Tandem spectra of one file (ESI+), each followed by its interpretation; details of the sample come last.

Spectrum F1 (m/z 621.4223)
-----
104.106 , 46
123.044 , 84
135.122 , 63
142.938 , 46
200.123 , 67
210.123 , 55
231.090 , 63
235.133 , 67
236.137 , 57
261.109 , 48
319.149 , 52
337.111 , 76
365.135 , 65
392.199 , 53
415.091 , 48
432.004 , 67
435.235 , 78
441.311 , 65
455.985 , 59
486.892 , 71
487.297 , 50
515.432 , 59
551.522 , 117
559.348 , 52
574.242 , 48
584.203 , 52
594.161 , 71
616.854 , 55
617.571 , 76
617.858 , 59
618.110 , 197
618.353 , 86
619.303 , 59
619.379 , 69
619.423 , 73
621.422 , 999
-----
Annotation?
Small ions: 123.044 C7H7O2+, 104.106 C5H14NO+. Possible markers: 104.106 (choline). tR 338 s.

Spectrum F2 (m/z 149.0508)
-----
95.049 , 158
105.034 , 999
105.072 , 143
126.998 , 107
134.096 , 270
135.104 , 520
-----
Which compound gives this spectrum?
No annotation. tR 254 s.

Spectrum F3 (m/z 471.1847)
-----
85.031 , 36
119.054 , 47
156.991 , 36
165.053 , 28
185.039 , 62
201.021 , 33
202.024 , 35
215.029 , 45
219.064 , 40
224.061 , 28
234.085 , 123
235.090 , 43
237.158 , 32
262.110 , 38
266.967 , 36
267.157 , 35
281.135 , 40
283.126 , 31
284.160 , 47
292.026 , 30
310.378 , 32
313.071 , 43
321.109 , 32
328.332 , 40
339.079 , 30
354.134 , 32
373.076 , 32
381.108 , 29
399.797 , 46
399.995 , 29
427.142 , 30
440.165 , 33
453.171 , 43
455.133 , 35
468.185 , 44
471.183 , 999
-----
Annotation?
Tentative formulas, best first: C24H25F2N4O4+ (72% of fragment height). tR 138 s.

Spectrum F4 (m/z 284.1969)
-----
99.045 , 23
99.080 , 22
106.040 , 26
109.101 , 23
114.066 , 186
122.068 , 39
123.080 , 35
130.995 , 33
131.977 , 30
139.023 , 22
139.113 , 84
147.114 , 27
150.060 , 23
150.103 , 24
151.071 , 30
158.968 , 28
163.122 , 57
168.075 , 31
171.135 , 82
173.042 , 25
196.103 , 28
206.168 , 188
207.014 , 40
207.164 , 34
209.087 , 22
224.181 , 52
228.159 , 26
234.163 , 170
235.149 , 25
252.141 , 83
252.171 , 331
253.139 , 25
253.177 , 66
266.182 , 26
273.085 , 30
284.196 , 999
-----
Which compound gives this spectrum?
Best ion formula, uncertain: C14H26N3O3+. This scan alone may not settle the call. tR 174 s.

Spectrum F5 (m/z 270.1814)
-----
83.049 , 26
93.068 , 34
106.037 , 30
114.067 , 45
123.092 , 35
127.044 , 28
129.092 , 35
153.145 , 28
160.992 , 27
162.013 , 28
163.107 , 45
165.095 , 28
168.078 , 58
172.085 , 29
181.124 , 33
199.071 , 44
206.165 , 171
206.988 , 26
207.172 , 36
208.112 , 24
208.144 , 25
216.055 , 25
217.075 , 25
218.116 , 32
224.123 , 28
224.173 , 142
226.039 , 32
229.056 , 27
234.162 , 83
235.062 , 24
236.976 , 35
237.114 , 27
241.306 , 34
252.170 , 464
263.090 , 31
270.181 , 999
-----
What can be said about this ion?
Best ion formula, uncertain: C13H24N3O3+. (p = 0.63). tR 136 s.
Assigned peaks: m/z 83.049 C5H7O+ | m/z 123.092 C7H11N2+ | m/z 129.092 C7H13O2+ | m/z 163.107 C6H15N2O3+ | m/z 168.078 C9H12O3+• | m/z 206.165 C12H20N3+ | m/z 208.144 C11H18N3O+ | m/z 252.170 C13H22N3O2+ | m/z 270.181 precursor

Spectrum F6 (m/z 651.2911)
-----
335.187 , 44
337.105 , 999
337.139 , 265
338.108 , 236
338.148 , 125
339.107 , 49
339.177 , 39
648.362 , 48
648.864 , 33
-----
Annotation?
Best ion formula, uncertain: C38H44NaO8+. (p = 0.73). tR 211 s.
Assigned peaks: m/z 337.139 C19H22NaO4+ | m/z 338.148 C19H23NaO4+• | m/z 339.107 C16H19O8+

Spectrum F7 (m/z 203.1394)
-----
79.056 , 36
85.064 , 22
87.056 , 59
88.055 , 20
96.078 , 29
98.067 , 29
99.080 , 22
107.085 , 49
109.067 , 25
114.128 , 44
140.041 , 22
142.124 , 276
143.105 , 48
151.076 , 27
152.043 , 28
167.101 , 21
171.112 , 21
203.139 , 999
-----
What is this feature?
Best ion formula, uncertain: C9H19N2O3+. tR 128 s.

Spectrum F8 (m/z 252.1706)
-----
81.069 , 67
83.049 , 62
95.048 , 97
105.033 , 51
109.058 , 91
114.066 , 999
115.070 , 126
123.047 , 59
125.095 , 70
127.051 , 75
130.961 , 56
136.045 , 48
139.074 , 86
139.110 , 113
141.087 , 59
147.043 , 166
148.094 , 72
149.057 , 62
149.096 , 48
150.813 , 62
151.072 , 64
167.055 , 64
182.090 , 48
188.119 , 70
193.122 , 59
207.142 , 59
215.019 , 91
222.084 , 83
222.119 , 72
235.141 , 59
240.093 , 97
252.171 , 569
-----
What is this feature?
Tentative formulas, best first: C13H22N3O2+ (50% of fragment height). Top candidate: [M+H]+ of C13H21N3O2. If C13H22N3O2+: main product ions: 193.122 C12H17O2+, 149.096 C10H13O+, 127.051 C5H7N2O2+, 114.066 C4H8N3O+, 105.033 C7H5O+, 95.048 C6H7O+, 83.049 C5H7O+, 81.069 C6H9+. tR 170 s.

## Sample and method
Sample origin: Homo sapiens
Acquired on: maXis
Material: feces
Project: Danone fermentation study
Tags: fecal, fermentation, fermented foods
Accession: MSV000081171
